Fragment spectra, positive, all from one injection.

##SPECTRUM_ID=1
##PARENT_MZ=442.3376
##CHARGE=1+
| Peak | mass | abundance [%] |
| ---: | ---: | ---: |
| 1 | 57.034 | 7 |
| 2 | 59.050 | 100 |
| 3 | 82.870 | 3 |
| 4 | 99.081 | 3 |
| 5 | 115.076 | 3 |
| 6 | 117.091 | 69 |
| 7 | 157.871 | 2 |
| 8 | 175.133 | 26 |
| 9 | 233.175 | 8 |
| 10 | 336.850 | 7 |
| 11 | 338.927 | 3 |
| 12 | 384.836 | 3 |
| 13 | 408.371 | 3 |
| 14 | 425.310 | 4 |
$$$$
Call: Likely PPG (7), CC(O)COC(C)COC(C)COC(C)COC(C)COC(C)COC(C)CO (C21H44O8, [M+NH4]+). Likely class: Organooxygen compounds. (p = 0.86). Elutes at 371 s.
Peaks:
  57.034 C3H5O+
  59.050 C3H7O+
  117.091 C6H13O2+
  175.133 C9H19O3+
  233.175 C12H25O4+
Possible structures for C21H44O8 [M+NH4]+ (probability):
  PPG (7), CC(O)COC(C)COC(C)COC(C)COC(C)COC(C)COC(C)CO: 0.86
  CC(O)COCC(C)OCC(C)OCC(C)OCC(C)OCC(C)OCC(C)O: 0.03
  other: 0.11

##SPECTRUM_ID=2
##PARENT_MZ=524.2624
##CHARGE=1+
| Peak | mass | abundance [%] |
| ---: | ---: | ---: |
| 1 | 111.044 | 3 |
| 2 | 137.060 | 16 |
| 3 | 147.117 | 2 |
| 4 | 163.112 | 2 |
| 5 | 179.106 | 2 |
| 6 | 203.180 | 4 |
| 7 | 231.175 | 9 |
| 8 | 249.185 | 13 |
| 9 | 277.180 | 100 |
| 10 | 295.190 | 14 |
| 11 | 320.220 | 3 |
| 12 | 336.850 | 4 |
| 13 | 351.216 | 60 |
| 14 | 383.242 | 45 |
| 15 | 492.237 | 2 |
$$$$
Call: Ion formula probably C23H43NO10P+. Another ion of the same compound would help confirm this. (p = 0.57). Elutes at 369 s.
Peaks:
  137.060 C8H9O2+
  231.175 C16H23O+
  249.185 C16H25O2+
  277.180 C17H25O3+
  295.190 C17H27O4+
  351.216 C20H31O5+
  383.242 C21H35O6+

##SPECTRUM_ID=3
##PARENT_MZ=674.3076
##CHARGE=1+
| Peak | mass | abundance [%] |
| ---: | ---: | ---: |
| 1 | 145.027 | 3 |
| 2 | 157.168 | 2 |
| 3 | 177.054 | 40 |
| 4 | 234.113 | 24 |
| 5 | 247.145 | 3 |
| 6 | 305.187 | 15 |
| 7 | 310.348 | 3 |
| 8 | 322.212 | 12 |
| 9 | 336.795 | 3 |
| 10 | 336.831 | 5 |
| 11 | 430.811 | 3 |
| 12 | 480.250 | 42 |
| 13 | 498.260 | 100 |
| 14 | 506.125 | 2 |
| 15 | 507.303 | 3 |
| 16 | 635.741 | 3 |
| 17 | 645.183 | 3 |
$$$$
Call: Tentatively N(1),N(5),N(10)-triferuloyl spermidine, COc1cc(C=CC(=O)NCCCCN(CCCNC(=O)C=Cc2ccc(O)c(OC)c2)C(=O)C=Cc2ccc(O)c(OC)c2)ccc1O (C37H43N3O9, [M+H]+). Likely class: Cinnamic acids and derivatives. (p = 0.53). Elutes at 359 s.
Peaks:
  177.054 C10H9O3+
  234.113 C13H16NO3+
  305.187 C17H25N2O3+
  322.212 C17H28N3O3+
  480.250 C27H34N3O5+
  498.260 C27H36N3O6+
Possible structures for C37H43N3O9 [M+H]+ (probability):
  N(1),N(5),N(10)-triferuloyl spermidine, COc1cc(C=CC(=O)NCCCCN(CCCNC(=O)C=Cc2ccc(O)c(OC)c2)C(=O)C=Cc2ccc(O)c(OC)c2)ccc1O: 0.53
  COc1cc(C=CC(=O)C(CCCNCCCN)N(C(=O)C=Cc2ccc(O)c(OC)c2)C(=O)C=Cc2ccc(O)c(OC)c2)ccc1O: 0.04
  other: 0.43

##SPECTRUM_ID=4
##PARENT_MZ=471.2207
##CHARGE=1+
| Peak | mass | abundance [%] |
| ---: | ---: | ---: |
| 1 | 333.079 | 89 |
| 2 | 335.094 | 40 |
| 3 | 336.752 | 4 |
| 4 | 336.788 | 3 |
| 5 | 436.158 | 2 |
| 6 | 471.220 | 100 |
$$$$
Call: Ion C21H36NaO10+, likely [M+Na]+ of C21H36O10; structure open. This scan alone may not settle the call. (p = 0.84). Elutes at 318 s.
Peaks:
  333.079 C11H18NaO10+
  335.094 C11H20NaO10+
  471.220 C21H36NaO10+ (precursor)
Possible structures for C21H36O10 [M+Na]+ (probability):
  Linalyl beta-vicianoside, C=CC(C)(CCC=C(C)C)OC1OC(COC2OCC(O)C(O)C2O)C(O)C(O)C1O: 0.30
  C=CC(C)(CCC=C(C)C)OC1OC(COC2OC(CO)C(O)C2O)C(O)C(O)C1O: 0.15
  CC(C)=CCCC(C)=CCOC1OC(COC2OC(CO)C(O)C2O)C(O)C(O)C1O: 0.12
  C=CC(C)(CCC=C(C)C)OC1OC(COC2OCC(O)(CO)C2O)C(O)C(O)C1O: 0.05
  other: 0.38

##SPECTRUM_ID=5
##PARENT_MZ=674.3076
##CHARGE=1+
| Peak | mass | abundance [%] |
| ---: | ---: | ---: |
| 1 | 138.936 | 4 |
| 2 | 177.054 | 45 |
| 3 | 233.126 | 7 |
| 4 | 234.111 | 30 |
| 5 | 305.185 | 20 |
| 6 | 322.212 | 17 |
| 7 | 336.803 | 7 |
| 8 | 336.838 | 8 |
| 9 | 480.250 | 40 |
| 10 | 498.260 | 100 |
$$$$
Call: Tentatively N(1),N(5),N(10)-triferuloyl spermidine, COc1cc(C=CC(=O)NCCCCN(CCCNC(=O)C=Cc2ccc(O)c(OC)c2)C(=O)C=Cc2ccc(O)c(OC)c2)ccc1O (C37H43N3O9, [M+H]+). Likely class: Cinnamic acids and derivatives. (p = 0.53). Elutes at 360 s.
Peaks:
  177.054 C10H9O3+
  305.185 C17H25N2O3+
  322.212 C17H28N3O3+
  480.250 C27H34N3O5+
  498.260 C27H36N3O6+
Possible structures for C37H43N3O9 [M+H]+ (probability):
  N(1),N(5),N(10)-triferuloyl spermidine, COc1cc(C=CC(=O)NCCCCN(CCCNC(=O)C=Cc2ccc(O)c(OC)c2)C(=O)C=Cc2ccc(O)c(OC)c2)ccc1O: 0.53
  COc1cc(C=CC(=O)C(CCCNCCCN)N(C(=O)C=Cc2ccc(O)c(OC)c2)C(=O)C=Cc2ccc(O)c(OC)c2)ccc1O: 0.04
  other: 0.43

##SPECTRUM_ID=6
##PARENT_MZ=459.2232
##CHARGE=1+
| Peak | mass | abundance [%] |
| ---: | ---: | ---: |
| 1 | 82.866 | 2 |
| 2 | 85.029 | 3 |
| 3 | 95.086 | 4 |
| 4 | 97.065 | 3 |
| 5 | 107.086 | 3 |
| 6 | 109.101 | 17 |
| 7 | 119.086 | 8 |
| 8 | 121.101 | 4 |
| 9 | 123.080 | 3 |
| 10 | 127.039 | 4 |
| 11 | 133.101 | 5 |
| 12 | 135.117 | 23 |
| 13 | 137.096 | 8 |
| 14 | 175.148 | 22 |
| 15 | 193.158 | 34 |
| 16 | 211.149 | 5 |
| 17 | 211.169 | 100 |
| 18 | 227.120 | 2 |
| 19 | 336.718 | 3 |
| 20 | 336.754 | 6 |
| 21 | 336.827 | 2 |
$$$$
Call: [M+H]+ of C22H34O10; a weak lead is CC1=CC(=O)CC(C)(C)C1CCC(C)OC1OC(COC(=O)CC(=O)O)C(O)C(O)C1O or something close to it. (p = 0.68). Elutes at 313 s.
Peaks:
  109.101 C8H13+
  119.086 C9H11+
  127.039 C6H7O3+
  133.101 C10H13+
  135.117 C10H15+
  137.096 C9H13O+
  175.148 C13H19+
  193.158 C13H21O+
  211.149 C16H19+
  211.169 C13H23O2+
Possible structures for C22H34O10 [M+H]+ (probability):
  CC1=CC(=O)CC(C)(C)C1CCC(C)OC1OC(COC(=O)CC(=O)O)C(O)C(O)C1O: 0.68
  other: 0.32

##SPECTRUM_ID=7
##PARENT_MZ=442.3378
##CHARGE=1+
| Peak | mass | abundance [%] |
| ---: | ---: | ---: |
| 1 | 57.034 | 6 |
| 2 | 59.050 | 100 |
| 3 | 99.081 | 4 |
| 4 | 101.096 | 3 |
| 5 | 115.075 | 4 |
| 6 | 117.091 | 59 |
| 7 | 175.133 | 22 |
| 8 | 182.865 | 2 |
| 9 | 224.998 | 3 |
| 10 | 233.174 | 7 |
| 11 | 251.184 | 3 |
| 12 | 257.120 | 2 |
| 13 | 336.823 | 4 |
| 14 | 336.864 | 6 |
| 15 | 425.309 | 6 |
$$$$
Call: Likely PPG (7), CC(O)COC(C)COC(C)COC(C)COC(C)COC(C)COC(C)CO (C21H44O8, [M+NH4]+). Likely class: Organooxygen compounds. (p = 0.86). Elutes at 371 s.
Peaks:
  57.034 C3H5O+
  59.050 C3H7O+
  117.091 C6H13O2+
  175.133 C9H19O3+
  233.174 C12H25O4+
Possible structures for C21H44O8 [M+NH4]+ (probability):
  PPG (7), CC(O)COC(C)COC(C)COC(C)COC(C)COC(C)COC(C)CO: 0.86
  CC(O)COCC(C)OCC(C)OCC(C)OCC(C)OCC(C)OCC(C)O: 0.03
  other: 0.11

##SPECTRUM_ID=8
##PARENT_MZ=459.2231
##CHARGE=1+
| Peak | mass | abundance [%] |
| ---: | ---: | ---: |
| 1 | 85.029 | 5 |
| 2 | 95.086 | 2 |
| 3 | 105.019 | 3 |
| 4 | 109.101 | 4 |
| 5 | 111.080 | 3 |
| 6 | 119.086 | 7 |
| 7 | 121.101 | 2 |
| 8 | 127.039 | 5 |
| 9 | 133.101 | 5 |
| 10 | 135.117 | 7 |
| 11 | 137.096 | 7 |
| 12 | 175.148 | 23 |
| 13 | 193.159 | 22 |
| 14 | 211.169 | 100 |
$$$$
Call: [M+H]+ of C22H34O10; a weak lead is CC1=CC(=O)CC(C)(C)C1CCC(C)OC1OC(COC(=O)CC(=O)O)C(O)C(O)C1O or something close to it. Likely class: Fatty Acyls. (p = 0.68). Elutes at 314 s.
Peaks:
  85.029 C4H5O2+
  119.086 C9H11+
  127.039 C6H7O3+
  133.101 C10H13+
  135.117 C10H15+
  137.096 C9H13O+
  175.148 C13H19+
  193.159 C13H21O+
  211.169 C13H23O2+
Possible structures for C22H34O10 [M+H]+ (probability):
  CC1=CC(=O)CC(C)(C)C1CCC(C)OC1OC(COC(=O)CC(=O)O)C(O)C(O)C1O: 0.68
  other: 0.32

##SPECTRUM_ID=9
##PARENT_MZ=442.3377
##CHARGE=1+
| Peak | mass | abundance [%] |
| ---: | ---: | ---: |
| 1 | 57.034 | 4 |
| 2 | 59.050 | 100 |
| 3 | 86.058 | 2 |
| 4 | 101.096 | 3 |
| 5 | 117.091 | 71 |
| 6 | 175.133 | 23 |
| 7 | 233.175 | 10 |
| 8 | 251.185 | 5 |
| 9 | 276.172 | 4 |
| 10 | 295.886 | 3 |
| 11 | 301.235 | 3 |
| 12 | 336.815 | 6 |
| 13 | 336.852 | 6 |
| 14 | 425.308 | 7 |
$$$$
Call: Likely PPG (7), CC(O)COC(C)COC(C)COC(C)COC(C)COC(C)COC(C)CO (C21H44O8, [M+NH4]+). Likely class: Organooxygen compounds. (p = 0.85). Elutes at 370 s.
Peaks:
  57.034 C3H5O+
  59.050 C3H7O+
  117.091 C6H13O2+
  175.133 C9H19O3+
  233.175 C12H25O4+
  251.185 C12H27O5+
Possible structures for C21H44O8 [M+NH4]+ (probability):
  PPG (7), CC(O)COC(C)COC(C)COC(C)COC(C)COC(C)COC(C)CO: 0.85
  CC(O)COCC(C)OCC(C)OCC(C)OCC(C)OCC(C)OCC(C)O: 0.03
  other: 0.12

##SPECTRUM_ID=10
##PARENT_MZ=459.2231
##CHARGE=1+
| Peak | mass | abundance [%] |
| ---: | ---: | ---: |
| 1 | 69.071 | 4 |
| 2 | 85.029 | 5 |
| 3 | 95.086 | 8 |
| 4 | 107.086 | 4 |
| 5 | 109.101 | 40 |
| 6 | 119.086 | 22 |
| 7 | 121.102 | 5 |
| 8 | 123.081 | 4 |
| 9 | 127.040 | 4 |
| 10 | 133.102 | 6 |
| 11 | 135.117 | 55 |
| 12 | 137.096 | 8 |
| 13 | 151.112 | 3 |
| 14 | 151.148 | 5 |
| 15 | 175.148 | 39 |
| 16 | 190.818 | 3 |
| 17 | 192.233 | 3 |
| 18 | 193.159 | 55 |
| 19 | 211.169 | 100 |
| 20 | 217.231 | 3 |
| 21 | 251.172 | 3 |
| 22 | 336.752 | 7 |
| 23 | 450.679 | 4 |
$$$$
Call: [M+H]+ of C22H34O10; a weak lead is CC1=CC(=O)CC(C)(C)C1CCC(C)OC1OC(COC(=O)CC(=O)O)C(O)C(O)C1O or something close to it. Likely class: Fatty Acyls. (p = 0.69). Elutes at 311 s.
Peaks:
  85.029 C4H5O2+
  95.086 C7H11+
  107.086 C8H11+
  109.101 C8H13+
  119.086 C9H11+
  121.102 C9H13+
  123.081 C8H11O+
  133.102 C10H13+
  135.117 C10H15+
  137.096 C9H13O+
  151.148 C11H19+
  175.148 C13H19+
  193.159 C13H21O+
  211.169 C13H23O2+
Possible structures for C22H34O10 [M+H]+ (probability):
  CC1=CC(=O)CC(C)(C)C1CCC(C)OC1OC(COC(=O)CC(=O)O)C(O)C(O)C1O: 0.69
  other: 0.31

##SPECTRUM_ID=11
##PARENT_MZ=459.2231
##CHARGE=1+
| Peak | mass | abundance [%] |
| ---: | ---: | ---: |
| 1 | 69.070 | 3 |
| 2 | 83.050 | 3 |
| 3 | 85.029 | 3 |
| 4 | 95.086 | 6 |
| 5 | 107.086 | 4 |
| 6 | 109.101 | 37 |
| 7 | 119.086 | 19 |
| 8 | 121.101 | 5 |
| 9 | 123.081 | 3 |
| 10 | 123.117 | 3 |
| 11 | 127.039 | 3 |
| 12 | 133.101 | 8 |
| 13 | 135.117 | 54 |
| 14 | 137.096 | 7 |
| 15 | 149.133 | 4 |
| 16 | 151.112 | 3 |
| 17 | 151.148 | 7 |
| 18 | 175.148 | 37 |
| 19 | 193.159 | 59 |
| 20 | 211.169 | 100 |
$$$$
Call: [M+H]+ of C22H34O10; a weak lead is CC1=CC(=O)CC(C)(C)C1CCC(C)OC1OC(COC(=O)CC(=O)O)C(O)C(O)C1O or something close to it. Likely class: Fatty Acyls. (p = 0.70). Elutes at 311 s.
Peaks:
  95.086 C7H11+
  107.086 C8H11+
  109.101 C8H13+
  119.086 C9H11+
  121.101 C9H13+
  133.101 C10H13+
  135.117 C10H15+
  137.096 C9H13O+
  149.133 C11H17+
  151.148 C11H19+
  175.148 C13H19+
  193.159 C13H21O+
  211.169 C13H23O2+
Possible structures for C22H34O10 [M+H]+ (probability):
  CC1=CC(=O)CC(C)(C)C1CCC(C)OC1OC(COC(=O)CC(=O)O)C(O)C(O)C1O: 0.70
  other: 0.30

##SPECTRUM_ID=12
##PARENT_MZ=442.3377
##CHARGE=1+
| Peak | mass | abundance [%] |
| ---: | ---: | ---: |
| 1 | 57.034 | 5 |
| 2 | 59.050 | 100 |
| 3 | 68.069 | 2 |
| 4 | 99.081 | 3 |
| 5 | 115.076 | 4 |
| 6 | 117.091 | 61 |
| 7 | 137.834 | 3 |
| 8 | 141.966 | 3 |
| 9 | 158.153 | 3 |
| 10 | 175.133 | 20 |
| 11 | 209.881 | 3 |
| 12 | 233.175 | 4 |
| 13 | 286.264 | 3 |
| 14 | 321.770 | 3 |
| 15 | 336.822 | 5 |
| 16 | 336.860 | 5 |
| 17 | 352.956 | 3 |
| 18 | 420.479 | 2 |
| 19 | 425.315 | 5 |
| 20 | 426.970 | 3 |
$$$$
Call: Likely PPG (7), CC(O)COC(C)COC(C)COC(C)COC(C)COC(C)COC(C)CO (C21H44O8, [M+NH4]+). Likely class: Organooxygen compounds. (p = 0.85). Elutes at 370 s.
Peaks:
  57.034 C3H5O+
  59.050 C3H7O+
  117.091 C6H13O2+
  175.133 C9H19O3+
Possible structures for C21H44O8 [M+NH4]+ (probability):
  PPG (7), CC(O)COC(C)COC(C)COC(C)COC(C)COC(C)COC(C)CO: 0.85
  CC(O)COCC(C)OCC(C)OCC(C)OCC(C)OCC(C)OCC(C)O: 0.03
  other: 0.12

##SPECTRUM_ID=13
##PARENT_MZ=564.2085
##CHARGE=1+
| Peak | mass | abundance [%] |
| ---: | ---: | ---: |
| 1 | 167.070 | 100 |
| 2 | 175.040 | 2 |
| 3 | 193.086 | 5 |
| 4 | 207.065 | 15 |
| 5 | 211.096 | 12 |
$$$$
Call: Candidate ion formulas, none certain: C27H34NO12+ (score 0.77, explains 95%). Top candidate: [M+NH4]+ of C27H30O12. Under C27H34NO12+: fragments: 211.096 C11H15O4+, 207.065 C11H11O4+, 193.086 C11H13O3+, 167.070 C9H11O3+. Elutes at 312 s.

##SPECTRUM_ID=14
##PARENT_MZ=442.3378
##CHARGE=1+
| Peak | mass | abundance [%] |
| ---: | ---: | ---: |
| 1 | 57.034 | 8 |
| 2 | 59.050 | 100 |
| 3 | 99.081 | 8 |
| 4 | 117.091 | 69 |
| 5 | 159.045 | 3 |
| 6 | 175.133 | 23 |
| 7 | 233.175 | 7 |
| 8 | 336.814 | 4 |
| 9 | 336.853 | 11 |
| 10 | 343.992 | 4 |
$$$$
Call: Likely PPG (7), CC(O)COC(C)COC(C)COC(C)COC(C)COC(C)COC(C)CO (C21H44O8, [M+NH4]+). (p = 0.85). Elutes at 369 s.
Peaks:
  57.034 C3H5O+
  59.050 C3H7O+
  99.081 C6H11O+
  117.091 C6H13O2+
  175.133 C9H19O3+
  233.175 C12H25O4+
Possible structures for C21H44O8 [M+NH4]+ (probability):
  PPG (7), CC(O)COC(C)COC(C)COC(C)COC(C)COC(C)COC(C)CO: 0.85
  CC(O)COCC(C)OCC(C)OCC(C)OCC(C)OCC(C)OCC(C)O: 0.03
  other: 0.12

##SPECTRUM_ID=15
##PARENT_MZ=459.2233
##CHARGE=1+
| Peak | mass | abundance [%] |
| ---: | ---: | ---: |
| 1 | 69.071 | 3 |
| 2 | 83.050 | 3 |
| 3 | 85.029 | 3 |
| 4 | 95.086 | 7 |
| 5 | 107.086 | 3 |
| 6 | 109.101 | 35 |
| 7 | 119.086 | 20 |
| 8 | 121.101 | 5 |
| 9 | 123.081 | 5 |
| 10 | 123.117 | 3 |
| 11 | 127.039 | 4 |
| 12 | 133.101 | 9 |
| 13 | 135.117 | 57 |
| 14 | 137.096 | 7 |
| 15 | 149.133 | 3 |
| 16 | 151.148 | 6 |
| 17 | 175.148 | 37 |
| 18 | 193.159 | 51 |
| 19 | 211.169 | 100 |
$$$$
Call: [M+H]+ of C22H34O10; a weak lead is CC1=CC(=O)CC(C)(C)C1CCC(C)OC1OC(COC(=O)CC(=O)O)C(O)C(O)C1O or something close to it. Likely class: Fatty Acyls. (p = 0.70). Elutes at 312 s.
Peaks:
  95.086 C7H11+
  109.101 C8H13+
  119.086 C9H11+
  121.101 C9H13+
  123.081 C8H11O+
  133.101 C10H13+
  135.117 C10H15+
  137.096 C9H13O+
  151.148 C11H19+
  175.148 C13H19+
  193.159 C13H21O+
  211.169 C13H23O2+
Possible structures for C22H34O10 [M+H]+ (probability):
  CC1=CC(=O)CC(C)(C)C1CCC(C)OC1OC(COC(=O)CC(=O)O)C(O)C(O)C1O: 0.70
  other: 0.30

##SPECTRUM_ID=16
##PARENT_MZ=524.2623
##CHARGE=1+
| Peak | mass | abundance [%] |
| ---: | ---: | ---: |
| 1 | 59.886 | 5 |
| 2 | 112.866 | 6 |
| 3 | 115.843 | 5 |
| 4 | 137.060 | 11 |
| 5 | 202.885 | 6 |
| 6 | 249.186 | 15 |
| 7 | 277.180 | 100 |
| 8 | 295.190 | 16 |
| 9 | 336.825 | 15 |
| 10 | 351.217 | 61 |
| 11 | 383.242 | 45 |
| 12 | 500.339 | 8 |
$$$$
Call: Ion formula probably C23H43NO10P+. Another ion of the same compound would help confirm this. (p = 0.71). Elutes at 369 s.
Peaks:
  137.060 C8H9O2+
  249.186 C16H25O2+
  277.180 C17H25O3+
  295.190 C17H27O4+
  351.217 C20H31O5+
  383.242 C21H35O6+

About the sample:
Species: Goeppertia ornata
Instrument: Orbitrap Fusion
Material: stem
Setting: botanical garden, adult live plants
Dataset: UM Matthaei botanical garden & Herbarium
